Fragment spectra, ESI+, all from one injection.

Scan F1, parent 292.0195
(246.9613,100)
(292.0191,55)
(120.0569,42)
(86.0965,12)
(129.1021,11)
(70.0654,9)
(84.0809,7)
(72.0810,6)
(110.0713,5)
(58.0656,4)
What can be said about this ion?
Mass differences fit C2H7N to 246.9613. Small ions: 86.0965 C5H12N+, 84.0809 C5H10N+, 70.0654 C4H8N+. Candidate ion formulas, none certain: C7H12NNaO8P+ (74% of fragment height); C14H11ClNO2S+ (73% of fragment height). Eluted at 3.2 min.

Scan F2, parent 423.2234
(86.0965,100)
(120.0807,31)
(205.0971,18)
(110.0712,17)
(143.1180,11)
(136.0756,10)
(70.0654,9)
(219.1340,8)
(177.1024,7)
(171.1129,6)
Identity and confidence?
Ion C20H31N4O6+, likely [M+H]+ of C20H30N4O6; structure open. Eluted at 3.2 min.

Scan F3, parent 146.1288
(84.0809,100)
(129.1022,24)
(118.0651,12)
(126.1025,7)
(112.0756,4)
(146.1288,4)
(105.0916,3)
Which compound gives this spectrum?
Mass differences fit NH3 to 129.1022. Tentatively Lysinamide, NCCCCC(N)C(N)=O (C6H15N3O, [M+H]+). Likely class: Carboxylic acids and derivatives. Eluted at 3.2 min.
Possible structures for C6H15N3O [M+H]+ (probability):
Lysinamide, NCCCCC(N)C(N)=O (0.64)
not listed (0.36)

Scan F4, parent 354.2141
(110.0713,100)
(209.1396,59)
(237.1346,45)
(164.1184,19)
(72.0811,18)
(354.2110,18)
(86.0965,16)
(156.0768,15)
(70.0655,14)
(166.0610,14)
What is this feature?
Ion C16H28N5O4+, likely [M+H]+ of C16H27N5O4; structure open. Likely class: Polypeptides. Eluted at 3.3 min.
Possible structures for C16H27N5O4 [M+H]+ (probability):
CC(C)C(NC(=O)C(NC(=O)C(N)Cc1cnc[nH]1)C(C)C)C(=O)O (0.30)
not listed (0.70)

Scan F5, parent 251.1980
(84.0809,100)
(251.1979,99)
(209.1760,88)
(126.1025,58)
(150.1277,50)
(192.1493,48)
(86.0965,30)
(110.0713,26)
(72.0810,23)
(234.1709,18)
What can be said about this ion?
Mass differences fit NH3 to 234.1709. Best ion formula, uncertain: C12H23N6+. Eluted at 3.3 min.

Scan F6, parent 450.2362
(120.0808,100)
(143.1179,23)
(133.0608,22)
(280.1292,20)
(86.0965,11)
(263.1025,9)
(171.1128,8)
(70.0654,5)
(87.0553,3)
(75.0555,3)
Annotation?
Best ion formula, uncertain: C21H37KN3O5+. This ion alone may not settle the call. Eluted at 3.3 min.

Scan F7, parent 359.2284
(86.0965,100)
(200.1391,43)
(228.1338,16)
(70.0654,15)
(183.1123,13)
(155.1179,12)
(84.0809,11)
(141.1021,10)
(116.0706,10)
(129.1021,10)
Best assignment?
[M+H]+ of C16H30N4O5; a weak lead is Leu-Asn-Ile, CCC(C)C(NC(=O)C(CC(N)=O)NC(=O)C(N)CC(C)C)C(=O)O or something close to it. Eluted at 3.3 min.
Possible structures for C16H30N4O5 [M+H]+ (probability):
Leu-Asn-Ile, CCC(C)C(NC(=O)C(CC(N)=O)NC(=O)C(N)CC(C)C)C(=O)O (0.08)
Ile-Asn-Ile, CCC(C)C(N)C(=O)NC(CC(N)=O)C(=O)NC(C(=O)O)C(C)CC (0.08)
Ile-Asn-Leu, CCC(C)C(N)C(=O)NC(CC(N)=O)C(=O)NC(CC(C)C)C(=O)O (0.07)
Leu-Asn-Leu, CC(C)CC(N)C(=O)NC(CC(N)=O)C(=O)NC(CC(C)C)C(=O)O (0.06)
not listed (0.71)

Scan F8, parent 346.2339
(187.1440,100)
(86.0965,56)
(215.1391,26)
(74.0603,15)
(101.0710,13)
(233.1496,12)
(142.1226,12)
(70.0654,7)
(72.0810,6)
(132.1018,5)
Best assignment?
[M+H]+ of C16H31N3O5; a weak lead is Thr-Leu-Ile, CCC(C)C(NC(=O)C(CC(C)C)NC(=O)C(N)C(C)O)C(=O)O or something close to it. Likely class: Polypeptides. Eluted at 3.3 min.
Possible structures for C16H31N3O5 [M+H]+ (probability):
Thr-Ile-Ile, CCC(C)C(NC(=O)C(NC(=O)C(N)C(C)O)C(C)CC)C(=O)O (0.13)
Thr-Ile-Leu, CCC(C)C(NC(=O)C(N)C(C)O)C(=O)NC(CC(C)C)C(=O)O (0.07)
Thr-Leu-Ile, CCC(C)C(NC(=O)C(CC(C)C)NC(=O)C(N)C(C)O)C(=O)O (0.05)
not listed (0.75)

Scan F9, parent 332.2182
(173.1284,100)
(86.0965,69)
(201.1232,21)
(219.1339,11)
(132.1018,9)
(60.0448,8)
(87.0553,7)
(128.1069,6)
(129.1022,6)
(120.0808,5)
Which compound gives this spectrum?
[M+H]+ of C15H29N3O5; a weak lead is Leu-Ser-Ile, CCC(C)C(NC(=O)C(CO)NC(=O)C(N)CC(C)C)C(=O)O or something close to it. Eluted at 3.3 min.
Possible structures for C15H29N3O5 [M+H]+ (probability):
Ile-Ser-Ile, CCC(C)C(N)C(=O)NC(CO)C(=O)NC(C(=O)O)C(C)CC (0.11)
Leu-Ser-Leu, CC(C)CC(N)C(=O)NC(CO)C(=O)NC(CC(C)C)C(=O)O (0.06)
Ile-Ser-Leu, CCC(C)C(N)C(=O)NC(CO)C(=O)NC(CC(C)C)C(=O)O (0.04)
Leu-Ser-Ile, CCC(C)C(NC(=O)C(CO)NC(=O)C(N)CC(C)C)C(=O)O (0.04)
not listed (0.75)

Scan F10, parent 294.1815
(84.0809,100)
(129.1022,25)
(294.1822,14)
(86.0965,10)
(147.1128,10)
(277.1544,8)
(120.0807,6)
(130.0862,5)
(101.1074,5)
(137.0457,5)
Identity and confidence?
[M+H]+ of C15H23N3O3; a weak lead is Lysylphenylalanine, NCCCCC(N)C(=O)NC(Cc1ccccc1)C(=O)O or something close to it. Likely class: Carboxylic acids and derivatives. Eluted at 3.3 min.
Possible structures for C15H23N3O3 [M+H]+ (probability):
Lysylphenylalanine, NCCCCC(N)C(=O)NC(Cc1ccccc1)C(=O)O (0.35)
phenylalanyllysine, NCCCCC(NC(=O)C(N)Cc1ccccc1)C(=O)O (0.06)
not listed (0.59)

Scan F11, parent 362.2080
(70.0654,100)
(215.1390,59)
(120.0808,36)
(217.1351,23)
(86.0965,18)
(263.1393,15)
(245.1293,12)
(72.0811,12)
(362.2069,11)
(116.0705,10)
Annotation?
Ion C19H28N3O4+, likely [M+H]+ of C19H27N3O4; structure open. Eluted at 3.4 min.
Possible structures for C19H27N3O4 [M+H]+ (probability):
Pro-Phe-Val, CC(C)C(NC(=O)C(Cc1ccccc1)NC(=O)C1CCCN1)C(=O)O (0.07)
Phe-Pro-Val, CC(C)C(NC(=O)C1CCCN1C(=O)C(N)Cc1ccccc1)C(=O)O (0.03)
not listed (0.90)

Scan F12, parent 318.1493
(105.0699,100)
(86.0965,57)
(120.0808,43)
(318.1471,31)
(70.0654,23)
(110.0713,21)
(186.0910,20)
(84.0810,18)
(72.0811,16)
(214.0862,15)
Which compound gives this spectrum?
Best ion formula, uncertain: C21H20NO2+. A better scan would help confirm this. Eluted at 3.4 min.

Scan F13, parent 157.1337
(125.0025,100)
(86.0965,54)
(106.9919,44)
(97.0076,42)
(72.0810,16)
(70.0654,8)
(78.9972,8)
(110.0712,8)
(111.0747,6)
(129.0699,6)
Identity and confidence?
Best ion formula, uncertain: C8H17N2O+. Some main peaks are unassigned, so the spectrum may be mixed. Eluted at 3.4 min.

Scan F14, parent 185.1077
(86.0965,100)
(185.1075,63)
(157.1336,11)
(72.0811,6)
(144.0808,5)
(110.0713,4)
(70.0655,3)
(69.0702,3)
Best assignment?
Best ion formula, uncertain: C12H13N2+. A better scan would help confirm this. Eluted at 3.4 min.

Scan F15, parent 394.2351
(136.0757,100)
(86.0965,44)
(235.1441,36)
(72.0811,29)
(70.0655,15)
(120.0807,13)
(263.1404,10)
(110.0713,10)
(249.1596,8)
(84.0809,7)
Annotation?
Ion C20H32N3O5+, likely [M+H]+ of C20H31N3O5; structure open. Eluted at 3.4 min.
Possible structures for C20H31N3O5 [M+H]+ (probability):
Tyr-Val-Leu, CC(C)CC(NC(=O)C(NC(=O)C(N)Cc1ccc(O)cc1)C(C)C)C(=O)O (0.07)
Val-Tyr-Ile, CCC(C)C(NC(=O)C(Cc1ccc(O)cc1)NC(=O)C(N)C(C)C)C(=O)O (0.03)
not listed (0.90)

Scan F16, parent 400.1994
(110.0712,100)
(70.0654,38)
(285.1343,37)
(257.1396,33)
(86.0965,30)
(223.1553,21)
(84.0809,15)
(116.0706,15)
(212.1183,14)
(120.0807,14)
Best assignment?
[M+H]+ of C20H25N5O4; a weak lead is NC(Cc1cnc[nH]1)C(=O)NC(Cc1ccccc1)C(=O)N1CCCC1C(=O)O or something close to it. Likely class: Carboxylic acids and derivatives. Eluted at 3.4 min.
Possible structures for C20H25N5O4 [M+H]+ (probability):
NC(Cc1cnc[nH]1)C(=O)NC(Cc1ccccc1)C(=O)N1CCCC1C(=O)O (0.40)
not listed (0.60)

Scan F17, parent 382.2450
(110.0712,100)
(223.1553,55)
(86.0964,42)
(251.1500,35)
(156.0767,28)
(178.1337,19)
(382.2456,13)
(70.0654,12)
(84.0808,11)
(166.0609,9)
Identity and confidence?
[M+H]+ of C18H31N5O4; a weak lead is CCC(C)C(NC(=O)C(Cc1cnc[nH]1)NC(=O)C(N)CC(C)C)C(=O)O or something close to it. Likely class: Polypeptides. Eluted at 3.5 min.

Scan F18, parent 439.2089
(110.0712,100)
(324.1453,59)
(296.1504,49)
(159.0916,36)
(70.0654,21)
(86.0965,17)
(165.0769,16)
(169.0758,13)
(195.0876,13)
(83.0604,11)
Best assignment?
Likely NC(Cc1cnc[nH]1)C(=O)NC(Cc1c[nH]c2ccccc12)C(=O)N1CCCC1C(=O)O or a close isomer (C22H26N6O4, [M+H]+). Likely class: Carboxylic acids and derivatives. Eluted at 3.6 min.
Possible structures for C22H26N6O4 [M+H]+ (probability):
NC(Cc1cnc[nH]1)C(=O)NC(Cc1c[nH]c2ccccc12)C(=O)N1CCCC1C(=O)O (0.74)
NC(Cc1c[nH]c2ccccc12)C(=O)NC(Cc1cnc[nH]1)C(=O)N1CCCC1C(=O)O (0.05)
not listed (0.21)

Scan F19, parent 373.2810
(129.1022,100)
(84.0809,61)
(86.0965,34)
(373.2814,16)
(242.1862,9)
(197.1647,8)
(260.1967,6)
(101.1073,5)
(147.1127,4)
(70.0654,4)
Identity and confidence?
[M+H]+ of C18H36N4O4; a weak lead is Lys-Ile-Leu, CCC(C)C(NC(=O)C(N)CCCCN)C(=O)NC(CC(C)C)C(=O)O or something close to it. Likely class: Polypeptides. Eluted at 3.6 min.

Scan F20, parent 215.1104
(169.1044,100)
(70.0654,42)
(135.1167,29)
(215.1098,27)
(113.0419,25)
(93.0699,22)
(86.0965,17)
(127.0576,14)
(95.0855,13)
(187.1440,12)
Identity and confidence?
Mass differences fit CH2O2 to 169.1044. Small ions: 135.1167 C10H15+, 95.0855 C7H11+, 93.0699 C7H9+. Eluted at 3.6 min.

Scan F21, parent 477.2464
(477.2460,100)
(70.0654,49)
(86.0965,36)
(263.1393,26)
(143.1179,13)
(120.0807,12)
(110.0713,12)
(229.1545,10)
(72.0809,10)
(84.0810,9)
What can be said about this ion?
Small ions: 143.1179 C7H15N2O+, 86.0965 C5H12N+, 70.0654 C4H8N+. Often a marker: 86.0965 (leucine or isoleucine immonium), 70.0654 (proline immonium); isomers are possible. Eluted at 3.6 min.

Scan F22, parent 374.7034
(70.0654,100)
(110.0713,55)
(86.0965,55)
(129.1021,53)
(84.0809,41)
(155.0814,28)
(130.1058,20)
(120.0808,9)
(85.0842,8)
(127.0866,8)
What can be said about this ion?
Small ions: 110.0713 C5H8N3+, 86.0965 C5H12N+, 70.0654 C4H8N+. Often a marker: 110.0713 (histidine immonium), 86.0965 (leucine or isoleucine immonium), 70.0654 (proline immonium); isomers are possible. Eluted at 3.6 min.

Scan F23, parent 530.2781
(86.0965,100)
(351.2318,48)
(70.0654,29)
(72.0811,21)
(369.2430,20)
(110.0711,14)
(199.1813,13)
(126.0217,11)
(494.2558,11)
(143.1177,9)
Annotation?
Mass differences fit 2 H2O to 494.2558. Best ion formula, uncertain: C26H44NO8S+. This ion alone may not settle the call. Eluted at 3.7 min.

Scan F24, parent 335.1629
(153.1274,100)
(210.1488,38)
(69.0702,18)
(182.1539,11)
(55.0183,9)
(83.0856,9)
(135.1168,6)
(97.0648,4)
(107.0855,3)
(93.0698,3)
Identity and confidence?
Tentatively CCCCCCCC=CC(=O)NCC(=O)NCCS(=O)(=O)O (C14H26N2O5S, [M+H]+). Eluted at 3.7 min.
Possible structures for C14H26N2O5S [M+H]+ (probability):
CCCCCCCC=CC(=O)NCC(=O)NCCS(=O)(=O)O (0.69)
not listed (0.31)

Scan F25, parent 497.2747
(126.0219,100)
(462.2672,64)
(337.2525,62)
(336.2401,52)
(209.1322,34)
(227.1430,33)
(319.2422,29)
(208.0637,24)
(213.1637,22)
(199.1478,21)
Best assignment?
Best ion formula, uncertain: C26H42NO6S+. The selected precursor is its M+1 isotope peak. Eluted at 3.7 min.

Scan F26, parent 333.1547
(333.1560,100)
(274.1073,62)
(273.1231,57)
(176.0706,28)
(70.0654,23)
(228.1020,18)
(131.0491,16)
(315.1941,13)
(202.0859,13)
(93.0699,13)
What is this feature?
Small ions: 93.0699 C7H9+, 70.0654 C4H8N+. Often a marker: 70.0654 (proline immonium); isomers are possible. Candidate ion formulas, none certain: C16H21N4O4+ (95% of fragment height). Eluted at 3.7 min.

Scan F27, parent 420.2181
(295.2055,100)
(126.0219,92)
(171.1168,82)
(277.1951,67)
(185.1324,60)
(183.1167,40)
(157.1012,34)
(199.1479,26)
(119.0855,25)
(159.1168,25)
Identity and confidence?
Small ions: 171.1168 C13H15+, 157.1012 C12H13+, 119.0855 C9H11+. Eluted at 3.8 min.

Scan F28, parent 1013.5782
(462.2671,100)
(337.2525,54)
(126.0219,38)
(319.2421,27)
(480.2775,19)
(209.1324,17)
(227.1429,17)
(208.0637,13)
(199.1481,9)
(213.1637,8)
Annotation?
Best ion formula, uncertain: C52H89N2O13S2+. This ion alone may not settle the call. Eluted at 3.8 min.

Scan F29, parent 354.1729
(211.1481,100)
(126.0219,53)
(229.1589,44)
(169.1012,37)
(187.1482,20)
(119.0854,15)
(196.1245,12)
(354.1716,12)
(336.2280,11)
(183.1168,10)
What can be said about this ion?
Ion C18H28NO4S+, likely [M+H]+ of C18H27NO4S; structure open. A better scan would help confirm this. Eluted at 3.8 min.
Possible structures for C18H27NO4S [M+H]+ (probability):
C=C1CCCC2(C)CC3OC(=O)C(CSCC(N)C(=O)O)C3CC12 (0.25)
CC1=CC2OC(=O)C(CSCC(N)C(=O)O)C2CCC(C)=CCC1 (0.20)
not listed (0.55)

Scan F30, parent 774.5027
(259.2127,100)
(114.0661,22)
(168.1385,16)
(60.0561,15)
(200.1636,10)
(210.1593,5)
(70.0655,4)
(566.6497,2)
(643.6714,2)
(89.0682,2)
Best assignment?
Small ions: 168.1385 C10H18NO+, 114.0661 C4H8N3O+. Eluted at 3.9 min.

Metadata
Source given for the study: environmental samples
Instrument: Q Exactive
Sample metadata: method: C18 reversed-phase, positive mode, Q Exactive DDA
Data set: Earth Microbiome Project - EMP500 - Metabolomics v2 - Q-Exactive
